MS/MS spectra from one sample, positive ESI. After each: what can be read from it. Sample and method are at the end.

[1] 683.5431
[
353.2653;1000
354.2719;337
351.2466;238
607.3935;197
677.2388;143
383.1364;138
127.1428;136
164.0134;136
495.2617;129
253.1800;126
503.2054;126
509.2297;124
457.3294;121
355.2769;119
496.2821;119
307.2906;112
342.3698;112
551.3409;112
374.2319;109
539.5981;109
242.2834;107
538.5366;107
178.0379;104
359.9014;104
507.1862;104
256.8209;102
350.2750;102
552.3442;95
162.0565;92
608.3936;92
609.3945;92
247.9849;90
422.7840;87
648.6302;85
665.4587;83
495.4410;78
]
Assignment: Ion formula C38H76NaO8+; adduct and structure open. A better scan would help confirm this. Much of the strong signal is not assigned to this ion. It comes off at 507 s.

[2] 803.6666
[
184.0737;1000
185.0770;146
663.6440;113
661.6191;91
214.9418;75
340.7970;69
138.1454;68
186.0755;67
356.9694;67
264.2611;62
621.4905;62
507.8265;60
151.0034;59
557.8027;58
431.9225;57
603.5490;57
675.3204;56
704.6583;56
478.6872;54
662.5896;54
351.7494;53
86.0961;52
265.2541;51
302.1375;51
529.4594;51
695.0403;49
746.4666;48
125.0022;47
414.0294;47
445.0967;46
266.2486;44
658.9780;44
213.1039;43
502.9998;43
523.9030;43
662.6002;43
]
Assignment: Best ion formula, uncertain: C45H92N2O7P+. Likely class: Glycerophospholipids. It comes off at 442 s.
Peak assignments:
  86.0961 = C5H12N+
  184.0737 = C5H15NO4P+
  265.2541 = C18H33O+
  266.2486 = C17H32NO+
  603.5490 = C36H76O4P+
  621.4905 = C34H70O7P+ loss of C11H22N2
  704.6583 = C45H86NO4+ loss of H6NO3P

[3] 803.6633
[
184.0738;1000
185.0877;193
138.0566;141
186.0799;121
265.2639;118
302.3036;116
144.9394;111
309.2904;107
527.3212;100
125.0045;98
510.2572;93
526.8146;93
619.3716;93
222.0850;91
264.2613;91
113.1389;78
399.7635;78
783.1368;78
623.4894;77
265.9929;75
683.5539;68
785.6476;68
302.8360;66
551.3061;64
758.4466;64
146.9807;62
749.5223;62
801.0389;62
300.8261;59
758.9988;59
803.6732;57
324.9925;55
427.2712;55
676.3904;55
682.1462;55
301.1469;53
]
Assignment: Best ion formula, uncertain: C45H92N2O7P+. It comes off at 443 s.
Peak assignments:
  184.0738 = C5H15NO4P+
  265.2639 = C17H33N2+
  302.3036 = C18H40NO2+
  309.2904 = C19H37N2O+
  785.6476 = C45H90N2O6P+ loss of H2O
  803.6732 = C45H92N2O7P+ (precursor)

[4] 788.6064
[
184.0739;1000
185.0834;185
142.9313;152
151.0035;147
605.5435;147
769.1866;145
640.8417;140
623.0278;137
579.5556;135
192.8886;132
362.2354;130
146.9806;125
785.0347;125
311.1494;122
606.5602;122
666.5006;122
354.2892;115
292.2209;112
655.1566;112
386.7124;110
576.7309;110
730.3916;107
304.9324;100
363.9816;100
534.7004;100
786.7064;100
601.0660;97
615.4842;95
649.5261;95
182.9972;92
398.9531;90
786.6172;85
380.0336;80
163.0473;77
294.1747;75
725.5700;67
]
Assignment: Best ion formula, uncertain: C44H85NO8P+. The selected precursor is its M+2 isotope peak. It comes off at 407 s.

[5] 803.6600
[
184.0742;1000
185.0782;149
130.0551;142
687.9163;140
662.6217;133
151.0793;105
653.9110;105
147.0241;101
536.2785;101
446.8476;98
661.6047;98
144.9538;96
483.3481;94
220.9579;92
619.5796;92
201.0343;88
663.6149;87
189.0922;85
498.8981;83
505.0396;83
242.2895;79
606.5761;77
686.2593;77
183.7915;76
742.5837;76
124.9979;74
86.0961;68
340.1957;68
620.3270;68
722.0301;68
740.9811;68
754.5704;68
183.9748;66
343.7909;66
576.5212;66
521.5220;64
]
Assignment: A weak lead: SM 40:1;O3, C45H91N2O7P, [M+H]+. A better scan would help confirm this. It comes off at 456 s.
Peak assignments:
  86.0961 = C5H12N+
  124.9979 = C4HN2O3+
  189.0922 = C12H13O2+
  483.3481 = C24H52O7P+
  662.6217 = C39H85NO4P+ loss of C6H7NO3

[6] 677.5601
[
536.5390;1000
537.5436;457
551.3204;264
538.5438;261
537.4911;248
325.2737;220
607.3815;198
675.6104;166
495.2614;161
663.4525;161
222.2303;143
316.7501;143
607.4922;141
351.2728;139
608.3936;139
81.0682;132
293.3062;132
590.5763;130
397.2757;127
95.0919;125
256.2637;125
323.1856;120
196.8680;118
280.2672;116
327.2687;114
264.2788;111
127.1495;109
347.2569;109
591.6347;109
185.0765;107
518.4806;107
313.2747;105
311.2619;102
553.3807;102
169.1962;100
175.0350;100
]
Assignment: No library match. Formula: undetermined. Losses from the precursor: C2H8NO4P to 536.5390. By mass alone: 169.1962 C12H25+, 127.1495 C9H19+. It comes off at 508 s.

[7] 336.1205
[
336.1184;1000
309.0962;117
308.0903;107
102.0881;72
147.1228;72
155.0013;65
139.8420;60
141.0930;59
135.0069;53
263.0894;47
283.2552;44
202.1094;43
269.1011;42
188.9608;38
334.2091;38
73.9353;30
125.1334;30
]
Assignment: Best ion formula, uncertain: C18H19NNaO4+. It comes off at 353 s.

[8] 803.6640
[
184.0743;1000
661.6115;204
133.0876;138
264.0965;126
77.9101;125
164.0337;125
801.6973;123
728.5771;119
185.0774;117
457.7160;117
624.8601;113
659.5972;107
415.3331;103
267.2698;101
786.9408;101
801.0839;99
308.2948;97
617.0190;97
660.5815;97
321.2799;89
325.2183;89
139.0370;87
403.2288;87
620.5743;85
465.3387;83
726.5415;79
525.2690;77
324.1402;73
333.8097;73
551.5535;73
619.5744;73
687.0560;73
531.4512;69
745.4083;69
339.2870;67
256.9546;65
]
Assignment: A weak lead: SM 40:1;O3, C45H91N2O7P, [M+H]+. It comes off at 452 s.
Peak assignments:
  164.0337 = C8H6NO3+
  267.2698 = C18H35O+
  308.2948 = C20H38NO+
  321.2799 = C21H37O2+
  325.2183 = C22H29O2+
  339.2870 = C21H39O3+
  531.4512 = C31H64O4P+
  551.5535 = C35H71N2O2+

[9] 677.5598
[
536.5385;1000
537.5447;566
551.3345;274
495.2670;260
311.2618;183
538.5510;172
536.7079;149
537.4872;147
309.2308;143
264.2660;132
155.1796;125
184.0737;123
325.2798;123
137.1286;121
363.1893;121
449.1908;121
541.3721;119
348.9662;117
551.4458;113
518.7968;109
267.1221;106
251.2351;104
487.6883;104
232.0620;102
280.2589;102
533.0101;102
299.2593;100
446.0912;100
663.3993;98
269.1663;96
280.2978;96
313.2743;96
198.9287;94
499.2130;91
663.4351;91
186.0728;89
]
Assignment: Best ion formula, uncertain: C37H78N2O6P+. It comes off at 512 s.

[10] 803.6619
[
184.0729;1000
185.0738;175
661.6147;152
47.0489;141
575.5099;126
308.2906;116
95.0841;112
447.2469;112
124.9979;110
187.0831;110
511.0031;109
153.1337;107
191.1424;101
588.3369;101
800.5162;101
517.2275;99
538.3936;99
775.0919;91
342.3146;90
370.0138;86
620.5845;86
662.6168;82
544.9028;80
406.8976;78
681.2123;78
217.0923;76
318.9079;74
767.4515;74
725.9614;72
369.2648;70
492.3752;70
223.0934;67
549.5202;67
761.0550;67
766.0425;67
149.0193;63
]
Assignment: Best ion formula, uncertain: C45H92N2O7P+. It comes off at 449 s.
Peak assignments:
  47.0489 = C2H7O+
  124.9979 = C4HN2O3+
  184.0729 = C5H15NO4P+
  187.0831 = C4H16N2O4P+
  191.1424 = C13H19O+
  342.3146 = C24H40N+
  662.6168 = C39H85NO4P+ loss of C6H7NO3

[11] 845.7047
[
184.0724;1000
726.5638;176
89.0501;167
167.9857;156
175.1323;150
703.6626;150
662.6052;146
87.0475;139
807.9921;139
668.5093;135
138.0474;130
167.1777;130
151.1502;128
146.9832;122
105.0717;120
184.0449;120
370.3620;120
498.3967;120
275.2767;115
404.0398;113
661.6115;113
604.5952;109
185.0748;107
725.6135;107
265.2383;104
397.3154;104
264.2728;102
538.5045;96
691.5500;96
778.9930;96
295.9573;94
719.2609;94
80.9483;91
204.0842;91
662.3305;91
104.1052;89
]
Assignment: Best ion formula, uncertain: C48H98N2O7P+. A better scan would help confirm this. It comes off at 493 s.
Peak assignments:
  146.9832 = C4H4O4P+
  175.1323 = C9H19O3+
  184.0724 = C5H15NO4P+
  662.6052 = C42H80NO4+ loss of C6H18NO3P
  725.6135 = C39H86N2O7P+ loss of C9H12

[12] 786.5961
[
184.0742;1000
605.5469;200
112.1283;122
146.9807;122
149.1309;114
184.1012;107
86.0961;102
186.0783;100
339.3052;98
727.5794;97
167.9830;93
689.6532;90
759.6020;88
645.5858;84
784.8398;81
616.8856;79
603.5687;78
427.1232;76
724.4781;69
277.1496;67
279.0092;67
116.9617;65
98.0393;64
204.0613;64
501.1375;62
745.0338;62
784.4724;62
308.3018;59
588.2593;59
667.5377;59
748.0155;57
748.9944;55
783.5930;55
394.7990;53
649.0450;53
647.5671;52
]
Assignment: Best ion formula, uncertain: C44H85NO8P+. It comes off at 416 s.
Peak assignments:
  86.0961 = C5H12N+
  339.3052 = C25H39+
  603.5687 = C40H75O3+ loss of C4H10NO5P
  645.5858 = C42H77O4+ loss of C2H8NO4P

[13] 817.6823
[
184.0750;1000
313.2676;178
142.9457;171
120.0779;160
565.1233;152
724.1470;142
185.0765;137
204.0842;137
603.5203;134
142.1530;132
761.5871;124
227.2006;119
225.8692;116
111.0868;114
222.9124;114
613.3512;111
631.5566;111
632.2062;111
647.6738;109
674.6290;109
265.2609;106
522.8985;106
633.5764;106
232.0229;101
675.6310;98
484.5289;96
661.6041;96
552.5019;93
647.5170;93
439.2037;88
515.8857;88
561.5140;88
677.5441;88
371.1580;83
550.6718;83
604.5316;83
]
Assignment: Best ion formula, uncertain: C46H94N2O7P+. A better scan would help confirm this. It comes off at 431 s.

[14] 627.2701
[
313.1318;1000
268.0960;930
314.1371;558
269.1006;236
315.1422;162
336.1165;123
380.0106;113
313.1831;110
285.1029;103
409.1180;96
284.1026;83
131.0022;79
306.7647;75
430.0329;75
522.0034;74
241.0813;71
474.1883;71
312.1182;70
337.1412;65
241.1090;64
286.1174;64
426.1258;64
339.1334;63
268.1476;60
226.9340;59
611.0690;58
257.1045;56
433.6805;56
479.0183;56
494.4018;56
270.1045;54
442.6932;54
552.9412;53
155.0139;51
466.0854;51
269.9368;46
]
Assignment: Ion formula C36H39N2O8+; adduct and structure open. A better scan would help confirm this. It comes off at 357 s.
Peak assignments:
  241.0813 = C10H13N2O5+
  268.0960 = C16H14NO3+
  285.1029 = C19H13N2O+
  313.1318 = C21H17N2O+
  314.1371 = C18H20NO4+
  339.1334 = C19H19N2O4+
  409.1180 = C25H17N2O4+
  474.1883 = C28H28NO6+ loss of C8H11NO2

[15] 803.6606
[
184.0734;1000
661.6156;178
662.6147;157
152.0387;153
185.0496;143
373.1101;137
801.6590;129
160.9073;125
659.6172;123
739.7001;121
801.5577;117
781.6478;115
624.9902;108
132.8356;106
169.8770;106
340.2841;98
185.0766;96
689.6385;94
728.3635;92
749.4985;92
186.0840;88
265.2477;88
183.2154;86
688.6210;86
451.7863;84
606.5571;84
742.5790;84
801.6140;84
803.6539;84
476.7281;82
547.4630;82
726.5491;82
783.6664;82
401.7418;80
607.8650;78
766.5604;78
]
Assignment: Best ion formula, uncertain: C45H92N2O7P+. It comes off at 462 s.
Peak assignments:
  184.0734 = C5H15NO4P+
  340.2841 = C20H38NO3+
  547.4630 = C30H64N2O4P+

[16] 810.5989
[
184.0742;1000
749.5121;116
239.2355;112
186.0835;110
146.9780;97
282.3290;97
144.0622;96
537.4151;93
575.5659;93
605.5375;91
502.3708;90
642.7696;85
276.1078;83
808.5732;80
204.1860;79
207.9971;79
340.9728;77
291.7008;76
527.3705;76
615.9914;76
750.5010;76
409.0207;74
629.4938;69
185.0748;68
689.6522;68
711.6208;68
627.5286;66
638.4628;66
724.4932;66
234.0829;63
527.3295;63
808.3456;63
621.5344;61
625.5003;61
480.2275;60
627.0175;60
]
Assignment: Probably PC 38:4, C46H84NO8P, as [M+H]+. It comes off at 482 s.
Peak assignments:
  239.2355 = C16H31O+
  527.3705 = C26H56O8P+
  724.4932 = C40H71NO8P+ loss of C6H14

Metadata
Organism listed for the study: Homo sapiens
Acquired on: maXis
Study design: Cystic fibrosis bacterial and fungal isolates were grown in artificial sputum medium in plate format and profiled by LC-MS/MS. The design is a collection of isolates with blanks and mixed-culture controls, not a designed comparison.
Preparation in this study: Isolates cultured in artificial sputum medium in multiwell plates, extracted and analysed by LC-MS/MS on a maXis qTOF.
Dataset: CF Strains ASM Media
Keywords: Cystic Fibrosis, isolates, pathogen
